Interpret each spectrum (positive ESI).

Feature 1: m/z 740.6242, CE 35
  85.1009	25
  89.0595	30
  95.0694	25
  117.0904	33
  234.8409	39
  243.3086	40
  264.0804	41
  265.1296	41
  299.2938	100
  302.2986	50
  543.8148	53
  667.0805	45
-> By mass alone: 117.0904 C6H13O2+, 89.0595 C4H9O2+, 85.1009 C6H13+. No formula scored well. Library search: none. Eluted at 274 s.

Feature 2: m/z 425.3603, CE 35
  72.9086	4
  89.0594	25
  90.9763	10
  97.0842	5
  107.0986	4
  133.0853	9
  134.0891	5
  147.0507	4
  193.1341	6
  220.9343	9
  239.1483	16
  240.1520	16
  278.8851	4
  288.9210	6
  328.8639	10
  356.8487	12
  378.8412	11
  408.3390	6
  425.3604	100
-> By mass alone: 89.0594 C4H9O2+. No formula scored well. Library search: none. Eluted at 291 s.

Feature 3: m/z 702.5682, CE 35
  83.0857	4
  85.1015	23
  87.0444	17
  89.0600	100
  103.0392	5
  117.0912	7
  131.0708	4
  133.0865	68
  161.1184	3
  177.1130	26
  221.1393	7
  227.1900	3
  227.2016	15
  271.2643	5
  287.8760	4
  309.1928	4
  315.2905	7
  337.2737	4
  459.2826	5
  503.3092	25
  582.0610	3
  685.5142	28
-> By mass alone: 117.0912 C6H13O2+, 89.0600 C4H9O2+, 87.0444 C4H7O2+, 85.1015 C6H13+. No formula scored well. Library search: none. The spectrum may be mixed. Eluted at 297 s.

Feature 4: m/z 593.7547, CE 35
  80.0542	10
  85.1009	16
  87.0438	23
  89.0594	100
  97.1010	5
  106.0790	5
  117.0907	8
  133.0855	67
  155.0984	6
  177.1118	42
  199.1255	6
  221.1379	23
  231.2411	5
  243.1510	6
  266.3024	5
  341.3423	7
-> By mass alone: 117.0907 C6H13O2+, 97.1010 C7H13+, 89.0594 C4H9O2+, 87.0438 C4H7O2+, 85.1009 C6H13+. No formula scored well. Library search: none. The spectrum may be mixed. Eluted at 299 s.

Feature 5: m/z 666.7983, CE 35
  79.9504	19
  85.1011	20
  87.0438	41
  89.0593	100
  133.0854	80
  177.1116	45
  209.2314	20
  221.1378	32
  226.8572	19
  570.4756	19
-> By mass alone: 89.0593 C4H9O2+, 87.0438 C4H7O2+, 85.1011 C6H13+. No formula scored well. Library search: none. Eluted at 300 s.

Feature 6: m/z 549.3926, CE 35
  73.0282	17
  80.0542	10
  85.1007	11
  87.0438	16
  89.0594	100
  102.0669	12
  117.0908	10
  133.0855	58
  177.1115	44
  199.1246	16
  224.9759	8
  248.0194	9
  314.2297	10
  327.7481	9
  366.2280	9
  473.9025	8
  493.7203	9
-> By mass alone: 117.0908 C6H13O2+, 89.0594 C4H9O2+, 87.0438 C4H7O2+, 85.1007 C6H13+, 73.0282 C3H5O2+. No formula scored well. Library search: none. Eluted at 301 s.

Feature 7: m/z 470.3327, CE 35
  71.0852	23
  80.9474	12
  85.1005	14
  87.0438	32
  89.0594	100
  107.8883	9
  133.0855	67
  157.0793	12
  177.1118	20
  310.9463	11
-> Assigned ions: 177.1118 C8H17O4+, 89.0594 C4H9O2+, 87.0438 C4H7O2+, 85.1005 C6H13+, 71.0852 C5H11+. Tentative composition C22H48NO9+. The spectrum may be mixed. Eluted at 302 s.
Possible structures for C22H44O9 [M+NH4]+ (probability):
- 0.13 CCCCCCOCCOCCOCCOCCOCCOCCOCCOC(C)=O
- 0.07 CCCCCCOCCOCCOCCOCCOCCOCCOCCC(=O)OC
- 0.80 something else

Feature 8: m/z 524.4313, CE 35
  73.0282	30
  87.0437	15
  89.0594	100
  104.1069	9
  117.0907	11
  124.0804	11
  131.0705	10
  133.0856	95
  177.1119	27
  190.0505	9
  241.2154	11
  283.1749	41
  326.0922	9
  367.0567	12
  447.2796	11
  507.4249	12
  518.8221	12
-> By mass alone: 131.0705 C6H11O3+, 117.0907 C6H13O2+, 104.1069 C5H14NO+, 89.0594 C4H9O2+, 87.0437 C4H7O2+, 73.0282 C3H5O2+. No formula scored well. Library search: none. Eluted at 304 s.

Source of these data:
Source: Homo sapiens
Instrument: Obitrap ID-X Tribrid
Study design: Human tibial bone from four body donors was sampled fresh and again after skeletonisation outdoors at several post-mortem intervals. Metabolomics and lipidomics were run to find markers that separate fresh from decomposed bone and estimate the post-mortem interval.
This injection: decomposition stage: Fresh; clinical group: deceased body donor; time: 2-10 days (fresh, pre-placement); material: tibial bone; method: reversed-phase C18, positive ESI, lipidomics
Data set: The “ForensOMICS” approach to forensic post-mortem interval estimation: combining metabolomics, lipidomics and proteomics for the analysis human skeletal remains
